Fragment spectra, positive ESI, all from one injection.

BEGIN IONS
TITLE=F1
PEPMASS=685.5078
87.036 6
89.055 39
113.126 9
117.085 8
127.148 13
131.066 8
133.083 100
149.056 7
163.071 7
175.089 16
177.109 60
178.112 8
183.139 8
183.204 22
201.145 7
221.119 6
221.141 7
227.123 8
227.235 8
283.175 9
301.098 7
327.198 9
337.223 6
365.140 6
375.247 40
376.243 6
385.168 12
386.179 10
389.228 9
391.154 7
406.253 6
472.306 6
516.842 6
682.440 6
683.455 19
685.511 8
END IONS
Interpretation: Ion formula probably C35H73O12+. A better scan would help confirm this. Much of the strong signal is not assigned to this ion. RT 447 s.

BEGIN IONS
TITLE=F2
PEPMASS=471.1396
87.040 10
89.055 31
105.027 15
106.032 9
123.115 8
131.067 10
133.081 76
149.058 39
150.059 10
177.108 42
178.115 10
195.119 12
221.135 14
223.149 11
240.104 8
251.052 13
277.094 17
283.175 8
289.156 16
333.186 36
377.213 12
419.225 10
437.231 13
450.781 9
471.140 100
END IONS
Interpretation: Ion formula probably C23H28KO8+. A better scan would help confirm this. Much of the strong signal is not assigned to this ion. RT 441 s.

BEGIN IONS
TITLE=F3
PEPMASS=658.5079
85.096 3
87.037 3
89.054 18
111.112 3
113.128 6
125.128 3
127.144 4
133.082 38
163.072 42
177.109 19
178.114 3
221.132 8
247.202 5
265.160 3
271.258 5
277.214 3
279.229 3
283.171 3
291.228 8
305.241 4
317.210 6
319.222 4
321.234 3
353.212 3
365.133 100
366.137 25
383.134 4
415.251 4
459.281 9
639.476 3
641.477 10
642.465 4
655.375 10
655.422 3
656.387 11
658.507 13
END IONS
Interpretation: Ion formula C33H72NO11+; adduct and structure open. A better scan would help confirm this. Much of the strong signal is not assigned to this ion. RT 434 s.

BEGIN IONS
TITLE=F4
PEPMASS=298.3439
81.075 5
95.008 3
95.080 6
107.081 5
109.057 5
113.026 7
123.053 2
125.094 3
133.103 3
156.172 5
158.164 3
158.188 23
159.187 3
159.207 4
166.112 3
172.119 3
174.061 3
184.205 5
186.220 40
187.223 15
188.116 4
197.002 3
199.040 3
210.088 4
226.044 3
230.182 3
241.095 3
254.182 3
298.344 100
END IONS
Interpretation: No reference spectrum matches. Formula: undetermined. RT 434 s.

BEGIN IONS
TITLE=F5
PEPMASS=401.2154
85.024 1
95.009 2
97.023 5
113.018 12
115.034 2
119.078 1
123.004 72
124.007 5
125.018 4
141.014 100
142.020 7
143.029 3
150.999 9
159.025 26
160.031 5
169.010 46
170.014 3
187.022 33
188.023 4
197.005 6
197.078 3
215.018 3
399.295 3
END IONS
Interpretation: Likely formula C20H32O8 ([M+H]+, ion C20H33O8+). Much of the strong signal is not assigned to this ion. RT 438 s.

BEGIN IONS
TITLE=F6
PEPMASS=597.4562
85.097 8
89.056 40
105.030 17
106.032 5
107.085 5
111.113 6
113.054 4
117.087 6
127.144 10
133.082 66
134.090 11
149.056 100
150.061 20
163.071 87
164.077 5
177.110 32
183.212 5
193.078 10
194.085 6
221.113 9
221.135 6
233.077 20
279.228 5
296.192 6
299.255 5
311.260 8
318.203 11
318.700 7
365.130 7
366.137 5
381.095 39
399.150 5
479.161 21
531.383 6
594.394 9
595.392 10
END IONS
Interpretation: Ion formula probably C31H65O10+. A better scan would help confirm this. Much of the strong signal is not assigned to this ion. RT 456 s.

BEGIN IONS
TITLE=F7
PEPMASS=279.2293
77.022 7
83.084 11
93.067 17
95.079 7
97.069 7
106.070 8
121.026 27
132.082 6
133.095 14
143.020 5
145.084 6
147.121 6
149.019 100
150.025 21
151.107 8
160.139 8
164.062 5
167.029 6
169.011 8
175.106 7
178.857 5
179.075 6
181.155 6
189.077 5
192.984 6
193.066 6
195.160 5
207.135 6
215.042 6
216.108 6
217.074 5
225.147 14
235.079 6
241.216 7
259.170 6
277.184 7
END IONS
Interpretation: Ion formula probably C18H31O2+. A better scan would help confirm this. Much of the strong signal is not assigned to this ion. RT 444 s.

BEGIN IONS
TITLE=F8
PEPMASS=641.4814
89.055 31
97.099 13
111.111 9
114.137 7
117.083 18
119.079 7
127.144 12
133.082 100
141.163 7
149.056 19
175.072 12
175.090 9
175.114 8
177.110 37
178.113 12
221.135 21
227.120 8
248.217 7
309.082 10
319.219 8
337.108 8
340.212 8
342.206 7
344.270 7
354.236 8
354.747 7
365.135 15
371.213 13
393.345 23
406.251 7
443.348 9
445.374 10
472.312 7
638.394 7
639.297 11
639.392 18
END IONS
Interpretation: Ion formula probably C33H69O11+. A better scan would help confirm this. Much of the strong signal is not assigned to this ion. RT 448 s.

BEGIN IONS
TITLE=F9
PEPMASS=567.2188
89.053 2
105.028 1
109.096 1
111.113 1
121.062 1
133.083 3
149.056 2
150.063 1
163.069 1
165.080 1
175.074 1
177.110 2
233.077 5 C11H14NaO4+
234.076 1
241.219 1
243.092 1
269.114 1
283.175 1
327.201 1
345.101 1
347.108 30 C16H20NaO7+
348.113 5
349.115 1
365.147 1
366.137 1
368.334 1
371.227 2
387.133 1
445.183 4
446.184 1
549.332 1
553.437 1
563.858 1
564.369 1
565.337 2
567.218 100 precursor
END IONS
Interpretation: Likely formula C29H36O10 ([M+Na]+, ion C29H36NaO10+). RT 435 s.

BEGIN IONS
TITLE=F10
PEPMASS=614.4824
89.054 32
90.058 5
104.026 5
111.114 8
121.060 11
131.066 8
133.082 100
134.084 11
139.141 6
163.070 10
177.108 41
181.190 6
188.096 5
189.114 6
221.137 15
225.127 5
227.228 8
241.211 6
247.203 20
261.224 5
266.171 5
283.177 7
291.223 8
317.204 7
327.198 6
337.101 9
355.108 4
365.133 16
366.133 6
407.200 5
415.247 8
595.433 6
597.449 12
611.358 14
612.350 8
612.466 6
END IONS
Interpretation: Likely formula C31H64O10 ([M+NH4]+, ion C31H68NO10+). Much of the strong signal is not assigned to this ion. RT 436 s.

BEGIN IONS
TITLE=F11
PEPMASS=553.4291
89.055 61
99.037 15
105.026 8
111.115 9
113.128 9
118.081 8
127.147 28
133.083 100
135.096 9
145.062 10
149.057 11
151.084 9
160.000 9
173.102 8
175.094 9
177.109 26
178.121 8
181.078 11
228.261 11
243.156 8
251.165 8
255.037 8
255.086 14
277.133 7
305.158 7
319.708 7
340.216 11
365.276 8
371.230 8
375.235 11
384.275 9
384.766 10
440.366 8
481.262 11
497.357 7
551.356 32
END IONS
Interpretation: Ion formula probably C29H61O9+. A better scan would help confirm this. Much of the strong signal is not assigned to this ion. RT 451 s.

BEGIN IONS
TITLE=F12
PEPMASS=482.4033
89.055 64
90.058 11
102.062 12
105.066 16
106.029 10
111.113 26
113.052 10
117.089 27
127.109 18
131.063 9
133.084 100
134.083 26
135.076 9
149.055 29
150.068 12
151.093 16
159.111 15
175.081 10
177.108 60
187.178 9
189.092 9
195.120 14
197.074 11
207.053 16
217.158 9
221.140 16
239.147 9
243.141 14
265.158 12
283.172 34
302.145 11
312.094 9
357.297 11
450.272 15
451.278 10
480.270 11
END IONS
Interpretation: Ion formula C25H56NO7+; adduct and structure open. A better scan would help confirm this. Much of the strong signal is not assigned to this ion. RT 444 s.

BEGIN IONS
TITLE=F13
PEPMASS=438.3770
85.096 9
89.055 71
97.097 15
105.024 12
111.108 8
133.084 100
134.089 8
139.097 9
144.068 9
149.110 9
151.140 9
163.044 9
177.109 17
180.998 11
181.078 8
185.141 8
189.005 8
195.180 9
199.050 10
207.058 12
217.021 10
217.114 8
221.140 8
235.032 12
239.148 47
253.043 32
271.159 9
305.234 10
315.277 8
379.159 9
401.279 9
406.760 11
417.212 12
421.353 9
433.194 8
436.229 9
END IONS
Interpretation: Ion formula probably C23H52NO6+. Much of the strong signal is not assigned to this ion. RT 450 s.

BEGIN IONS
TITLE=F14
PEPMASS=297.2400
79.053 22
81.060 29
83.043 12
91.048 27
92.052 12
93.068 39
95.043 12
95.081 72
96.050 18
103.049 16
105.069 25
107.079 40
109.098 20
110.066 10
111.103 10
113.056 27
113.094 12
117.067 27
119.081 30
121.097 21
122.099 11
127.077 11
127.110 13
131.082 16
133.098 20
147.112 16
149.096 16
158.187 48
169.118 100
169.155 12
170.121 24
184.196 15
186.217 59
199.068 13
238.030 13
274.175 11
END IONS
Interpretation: Ion formula probably C18H33O3+. A better scan would help confirm this. Much of the strong signal is not assigned to this ion. RT 442 s.

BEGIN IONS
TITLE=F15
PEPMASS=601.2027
105.028 1
133.081 1
149.056 1
163.072 2 C8H12NaO2+
233.075 22
234.077 3
261.104 2
365.134 2 C20H22NaO5+
381.092 27 C19H18NaO7+
382.094 6
383.100 1
409.127 1
421.123 1
479.165 4 C25H28NaO8+
480.168 1
601.202 100 precursor
END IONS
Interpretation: Ion formula probably C32H34NaO10+. A better scan would help confirm this. RT 448 s.

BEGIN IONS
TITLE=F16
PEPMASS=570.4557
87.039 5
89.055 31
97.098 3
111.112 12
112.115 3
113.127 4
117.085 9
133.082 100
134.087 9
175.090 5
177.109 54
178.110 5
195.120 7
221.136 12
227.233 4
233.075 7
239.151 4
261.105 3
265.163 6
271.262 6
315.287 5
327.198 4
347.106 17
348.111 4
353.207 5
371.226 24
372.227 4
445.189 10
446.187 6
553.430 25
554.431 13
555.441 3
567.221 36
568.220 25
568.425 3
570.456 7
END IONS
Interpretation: Ion formula probably C29H64NO9+. A better scan would help confirm this. Much of the strong signal is not assigned to this ion. RT 443 s.

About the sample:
Sample origin: Homo sapiens
Acquired on: maXis
Study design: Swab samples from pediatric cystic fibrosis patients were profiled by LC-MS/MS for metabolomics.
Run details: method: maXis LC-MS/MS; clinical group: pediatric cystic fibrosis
Title: Pediatric CF samples
